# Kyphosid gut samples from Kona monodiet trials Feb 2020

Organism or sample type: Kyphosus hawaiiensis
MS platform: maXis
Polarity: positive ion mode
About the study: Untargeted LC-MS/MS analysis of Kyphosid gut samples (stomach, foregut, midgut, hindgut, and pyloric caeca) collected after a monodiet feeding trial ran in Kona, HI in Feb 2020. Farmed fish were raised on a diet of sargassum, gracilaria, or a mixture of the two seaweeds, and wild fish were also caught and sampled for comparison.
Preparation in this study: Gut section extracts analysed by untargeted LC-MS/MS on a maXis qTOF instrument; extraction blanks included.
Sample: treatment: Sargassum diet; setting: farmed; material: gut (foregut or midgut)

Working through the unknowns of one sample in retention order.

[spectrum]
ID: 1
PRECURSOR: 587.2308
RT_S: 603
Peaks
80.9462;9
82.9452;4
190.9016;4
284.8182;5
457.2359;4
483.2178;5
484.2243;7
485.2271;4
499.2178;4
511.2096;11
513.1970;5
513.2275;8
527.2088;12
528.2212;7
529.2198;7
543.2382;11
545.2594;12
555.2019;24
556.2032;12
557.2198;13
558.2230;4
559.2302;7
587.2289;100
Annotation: Neutral losses: CH2O to 557.2198, CH4O to 555.2019, CO2 to 543.2382, C2H4O2 to 527.2088.

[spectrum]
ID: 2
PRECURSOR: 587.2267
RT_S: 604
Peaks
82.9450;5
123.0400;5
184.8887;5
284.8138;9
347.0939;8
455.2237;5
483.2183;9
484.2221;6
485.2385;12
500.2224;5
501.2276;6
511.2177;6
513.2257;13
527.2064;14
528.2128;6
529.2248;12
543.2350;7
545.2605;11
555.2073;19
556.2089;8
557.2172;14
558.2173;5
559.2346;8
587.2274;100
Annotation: Neutral losses: CO2 to 543.2350, C2H4O2 to 527.2064, C2H2O3 to 513.2257.

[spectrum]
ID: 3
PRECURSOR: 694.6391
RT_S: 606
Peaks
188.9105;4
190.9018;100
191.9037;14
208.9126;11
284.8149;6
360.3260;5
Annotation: Reads as inorganic or metal-containing ion. Estimated probability 0.80.

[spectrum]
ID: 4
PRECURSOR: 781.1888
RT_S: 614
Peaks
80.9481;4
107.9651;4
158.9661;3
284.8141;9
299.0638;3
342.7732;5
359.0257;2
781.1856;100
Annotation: Reads as siloxane background ion. A better scan would help confirm this. Estimated probability 0.92.

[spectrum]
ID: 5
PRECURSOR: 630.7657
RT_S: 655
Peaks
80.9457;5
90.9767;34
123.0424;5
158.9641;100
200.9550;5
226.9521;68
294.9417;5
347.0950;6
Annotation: Reads as inorganic or metal-containing ion. Estimated probability 0.80.

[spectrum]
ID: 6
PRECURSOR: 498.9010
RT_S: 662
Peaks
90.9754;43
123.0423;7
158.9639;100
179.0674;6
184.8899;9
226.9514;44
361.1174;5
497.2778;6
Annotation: Likely salt cluster ion: C7H3O10F6Na6+. Estimated probability 0.96.

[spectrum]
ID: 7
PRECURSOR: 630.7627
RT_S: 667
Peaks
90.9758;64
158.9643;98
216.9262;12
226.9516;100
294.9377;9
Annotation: Reads as inorganic or metal-containing ion. Estimated probability 0.80.

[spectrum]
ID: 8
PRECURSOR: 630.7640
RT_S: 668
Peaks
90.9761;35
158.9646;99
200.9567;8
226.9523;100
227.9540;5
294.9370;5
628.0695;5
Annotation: Reads as inorganic or metal-containing ion. Estimated probability 0.80.

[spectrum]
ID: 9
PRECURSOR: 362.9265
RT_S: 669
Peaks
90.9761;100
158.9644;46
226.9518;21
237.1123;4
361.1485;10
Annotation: Reads as inorganic or metal-containing ion. Estimated probability 0.80.

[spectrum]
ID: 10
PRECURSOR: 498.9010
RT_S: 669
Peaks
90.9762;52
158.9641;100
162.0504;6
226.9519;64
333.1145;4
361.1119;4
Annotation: Likely salt cluster ion: C7H3O10F6Na6+. Estimated probability 0.96.

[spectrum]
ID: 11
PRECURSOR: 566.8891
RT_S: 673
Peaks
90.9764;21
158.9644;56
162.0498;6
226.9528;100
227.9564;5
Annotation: Reads as inorganic or metal-containing ion. Estimated probability 0.80.

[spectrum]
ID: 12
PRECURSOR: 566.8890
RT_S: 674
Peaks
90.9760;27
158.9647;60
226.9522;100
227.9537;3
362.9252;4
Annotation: Reads as inorganic or metal-containing ion. Estimated probability 0.80.

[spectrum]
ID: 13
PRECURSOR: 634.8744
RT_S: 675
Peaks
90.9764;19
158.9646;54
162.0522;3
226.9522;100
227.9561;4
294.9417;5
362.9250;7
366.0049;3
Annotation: Reads as inorganic or metal-containing ion. Estimated probability 0.80.

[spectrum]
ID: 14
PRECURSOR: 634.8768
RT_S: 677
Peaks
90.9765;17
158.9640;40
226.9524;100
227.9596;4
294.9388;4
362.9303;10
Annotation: Reads as inorganic or metal-containing ion. Estimated probability 0.80.

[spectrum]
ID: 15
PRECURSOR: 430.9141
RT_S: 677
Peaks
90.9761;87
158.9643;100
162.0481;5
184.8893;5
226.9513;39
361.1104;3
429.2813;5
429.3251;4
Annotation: Likely salt cluster ion: C6H6O12Na7+. Estimated probability 0.84.

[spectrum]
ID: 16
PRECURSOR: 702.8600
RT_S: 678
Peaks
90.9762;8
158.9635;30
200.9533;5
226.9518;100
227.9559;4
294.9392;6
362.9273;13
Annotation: Likely salt cluster ion: C7H14O21P2Na9+. Estimated probability 0.82.

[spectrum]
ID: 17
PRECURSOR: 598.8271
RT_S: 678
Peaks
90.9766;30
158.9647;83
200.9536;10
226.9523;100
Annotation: Reads as inorganic or metal-containing ion. Estimated probability 0.80.

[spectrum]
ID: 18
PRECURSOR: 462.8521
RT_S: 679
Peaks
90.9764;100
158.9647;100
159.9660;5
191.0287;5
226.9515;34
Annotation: Likely salt cluster ion: C4H8O10Cl2Na6K+. Estimated probability 0.87.

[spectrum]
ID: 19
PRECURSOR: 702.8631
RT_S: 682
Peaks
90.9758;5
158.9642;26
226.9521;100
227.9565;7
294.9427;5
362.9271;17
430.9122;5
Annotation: Likely salt cluster ion: C7H14O21P2Na9+. A better scan would help confirm this. Estimated probability 0.73.
